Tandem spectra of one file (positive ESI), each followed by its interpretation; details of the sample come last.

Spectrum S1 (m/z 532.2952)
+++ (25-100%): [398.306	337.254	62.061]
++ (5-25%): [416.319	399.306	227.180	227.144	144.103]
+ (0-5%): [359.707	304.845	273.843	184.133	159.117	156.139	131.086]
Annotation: Peaks explained: 337.254 C24H33O+, 144.103 C7H14NO2+, 62.061 C2H8NO+. [M+H]+ of C26H45NO8S; a weak lead is CC(CCC(=O)NCCOS(=O)(=O)O)C1CCC2C3C(O)CC4CC(O)CCC4(C)C3CC(O)C12C or something close to it. Class: Steroids and steroid derivatives. It comes off at 18.2 min.

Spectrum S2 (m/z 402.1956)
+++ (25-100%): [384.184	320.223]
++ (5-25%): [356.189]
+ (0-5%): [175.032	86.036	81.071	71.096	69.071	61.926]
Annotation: Tentative formulas, best first: C19H32NO6S+ (79% of fragment height). It comes off at 18.2 min.

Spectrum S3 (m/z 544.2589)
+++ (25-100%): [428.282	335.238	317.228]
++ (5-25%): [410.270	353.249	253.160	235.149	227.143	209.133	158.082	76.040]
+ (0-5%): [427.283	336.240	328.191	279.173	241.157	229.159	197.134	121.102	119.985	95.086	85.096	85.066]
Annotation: C26H42NO9S+; most likely C26H41NO9S as [M+H]+. No structure assigned. Class: Steroids and steroid derivatives. It comes off at 18.3 min.
Candidates for C26H41NO9S [M+H]+, with the chance of each: CC(CCC(=O)NCC(=O)O)C1CCC2C3C(=O)CC4CC(OS(=O)(=O)O)CCC4(C)C3CC(O)C12C (in silico) (9%); CC(CCC(=O)NCC(=O)O)C1CCC2C3C(=O)CC4CC(O)CCC4(C)C3CC(OS(=O)(=O)O)C12C (in silico) (3%); none of these (88%)

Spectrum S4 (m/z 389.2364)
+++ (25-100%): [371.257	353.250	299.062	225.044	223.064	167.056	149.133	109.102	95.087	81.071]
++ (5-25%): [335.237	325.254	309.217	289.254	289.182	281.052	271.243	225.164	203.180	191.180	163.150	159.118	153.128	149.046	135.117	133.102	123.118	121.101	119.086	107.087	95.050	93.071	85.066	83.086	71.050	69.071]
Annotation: Likely siloxane background ion. It comes off at 18.3 min.

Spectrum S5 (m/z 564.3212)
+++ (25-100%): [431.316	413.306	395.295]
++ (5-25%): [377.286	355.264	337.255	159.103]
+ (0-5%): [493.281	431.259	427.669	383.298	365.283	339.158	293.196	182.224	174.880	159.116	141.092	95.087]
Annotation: Fragments: 337.255 C24H33O+, 159.103 C8H15O3+. Tentative composition C27H50NO9S+. It comes off at 18.3 min.

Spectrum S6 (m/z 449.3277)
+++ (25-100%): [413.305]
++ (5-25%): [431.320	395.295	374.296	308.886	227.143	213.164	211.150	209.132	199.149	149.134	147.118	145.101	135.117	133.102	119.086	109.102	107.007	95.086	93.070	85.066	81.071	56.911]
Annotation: Main product ions: 395.295 C27H39O2+, 133.102 C10H13+, 95.086 C7H11+. Ion formula C27H45O5+; adduct and structure open. It comes off at 18.3 min.

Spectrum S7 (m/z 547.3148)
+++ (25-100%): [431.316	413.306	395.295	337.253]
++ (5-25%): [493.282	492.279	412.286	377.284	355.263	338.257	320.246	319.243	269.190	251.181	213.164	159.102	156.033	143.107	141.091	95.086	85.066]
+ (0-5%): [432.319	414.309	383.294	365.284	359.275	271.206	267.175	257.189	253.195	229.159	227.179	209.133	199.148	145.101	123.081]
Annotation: By mass alone: 95.086 C7H11+, 85.066 C5H9O+. It comes off at 18.3 min.

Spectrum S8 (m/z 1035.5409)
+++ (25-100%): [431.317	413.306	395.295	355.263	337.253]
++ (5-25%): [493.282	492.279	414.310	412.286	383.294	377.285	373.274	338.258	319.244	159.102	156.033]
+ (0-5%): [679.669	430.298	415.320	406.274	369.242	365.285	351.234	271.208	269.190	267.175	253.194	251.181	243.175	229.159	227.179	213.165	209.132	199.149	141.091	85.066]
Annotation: Fragments: 431.317 C27H43O4+, 413.306 C27H41O3+, 395.295 C27H39O2+, 355.263 C24H35O2+. Tentative composition C50H83O22+. Class: Steroids and steroid derivatives. It comes off at 18.3 min.

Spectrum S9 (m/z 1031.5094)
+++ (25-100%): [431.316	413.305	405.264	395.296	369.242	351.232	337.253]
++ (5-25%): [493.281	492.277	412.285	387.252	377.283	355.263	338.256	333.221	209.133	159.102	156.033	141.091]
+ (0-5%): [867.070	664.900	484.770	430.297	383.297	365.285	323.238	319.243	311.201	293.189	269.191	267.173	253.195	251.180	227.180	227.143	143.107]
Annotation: Assigned ions: 431.316 C27H43O4+, 413.305 C27H41O3+, 405.264 C24H37O5+, 369.242 C24H33O3+. Tentative composition C50H79O22+. Class: Steroids and steroid derivatives. It comes off at 18.3 min.

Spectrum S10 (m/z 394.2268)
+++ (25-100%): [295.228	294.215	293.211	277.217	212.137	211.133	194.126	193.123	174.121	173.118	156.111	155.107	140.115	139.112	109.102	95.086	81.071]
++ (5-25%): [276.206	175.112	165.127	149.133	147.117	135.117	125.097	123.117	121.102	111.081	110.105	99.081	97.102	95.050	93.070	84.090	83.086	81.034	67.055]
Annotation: C18H36NO6S+; most likely C18H32O6S as [M+NH4]+. No structure assigned. A better scan would help confirm this. It comes off at 18.4 min.

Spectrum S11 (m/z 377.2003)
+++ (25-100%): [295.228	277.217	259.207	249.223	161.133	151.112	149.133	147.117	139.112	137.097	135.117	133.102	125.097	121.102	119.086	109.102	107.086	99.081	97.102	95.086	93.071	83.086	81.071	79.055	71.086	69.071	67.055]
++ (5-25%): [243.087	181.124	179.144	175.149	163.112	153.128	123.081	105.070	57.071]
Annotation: Tentative composition C18H33O6S+. This ion alone may not settle the call. It comes off at 18.4 min.

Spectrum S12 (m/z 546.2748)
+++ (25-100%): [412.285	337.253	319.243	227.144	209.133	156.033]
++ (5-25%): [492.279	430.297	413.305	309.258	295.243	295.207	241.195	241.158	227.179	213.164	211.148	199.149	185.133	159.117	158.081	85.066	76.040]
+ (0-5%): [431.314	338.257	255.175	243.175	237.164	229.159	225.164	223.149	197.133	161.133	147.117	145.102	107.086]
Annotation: Fragment formulas: 337.253 C24H33O+, 319.243 C24H31+. [M+H]+ of C26H43NO9S; a weak lead is CC(CCC(=O)NCC(=O)O)C1CCC2C3C(O)CC4CC(OS(=O)(=O)O)CCC4(C)C3CC(O)C12C or something close to it. Class: Steroids and steroid derivatives. It comes off at 18.4 min.
Candidates for C26H43NO9S [M+H]+, with the chance of each: CC(CCC(=O)NCC(=O)O)C1CCC2C3C(O)CC4CC(OS(=O)(=O)O)CCC4(C)C3CC(O)C12C (19%); CC(CCC(=O)NCC(=O)O)C1CCC2C3C(OS(=O)(=O)O)CC4CC(O)CCC4(C)C3CC(O)C12C (6%); none of these (75%)

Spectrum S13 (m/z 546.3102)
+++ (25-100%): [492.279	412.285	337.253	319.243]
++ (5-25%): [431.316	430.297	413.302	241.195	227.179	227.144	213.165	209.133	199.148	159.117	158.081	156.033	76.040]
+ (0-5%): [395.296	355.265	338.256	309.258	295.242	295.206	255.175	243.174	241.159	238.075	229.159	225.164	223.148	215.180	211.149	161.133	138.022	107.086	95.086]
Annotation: Fragment formulas: 412.285 C26H38NO3+, 337.253 C24H33O+. Tentative composition C30H44NO8+. It comes off at 18.4 min.

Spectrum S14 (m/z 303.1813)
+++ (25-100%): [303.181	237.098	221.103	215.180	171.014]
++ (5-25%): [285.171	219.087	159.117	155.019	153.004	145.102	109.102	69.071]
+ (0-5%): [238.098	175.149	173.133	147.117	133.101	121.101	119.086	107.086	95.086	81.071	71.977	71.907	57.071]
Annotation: Precursor loses H2O to 285.171. By mass alone: 109.102 C8H13+, 69.071 C5H9+. It comes off at 18.4 min.

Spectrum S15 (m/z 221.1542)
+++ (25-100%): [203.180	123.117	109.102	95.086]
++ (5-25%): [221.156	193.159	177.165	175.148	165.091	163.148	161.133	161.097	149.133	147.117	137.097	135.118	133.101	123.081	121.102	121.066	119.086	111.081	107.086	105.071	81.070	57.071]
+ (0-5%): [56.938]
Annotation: Assigned ions: 161.133 C12H17+, 123.117 C9H15+, 109.102 C8H13+, 95.086 C7H11+, 81.070 C6H9+, 57.071 C4H9+. Ion formula C14H21O2+; adduct and structure open. It comes off at 18.4 min.

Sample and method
Sample origin: Mus musculus
Instrument: Q-Exactive
Study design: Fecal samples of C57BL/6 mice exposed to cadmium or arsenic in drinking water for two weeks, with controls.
Run details: medium: drinking water; strain: C57BL/6; method: nanoLC Q-Exactive positive DDA; material: feces; time: 2 weeks exposure
Study: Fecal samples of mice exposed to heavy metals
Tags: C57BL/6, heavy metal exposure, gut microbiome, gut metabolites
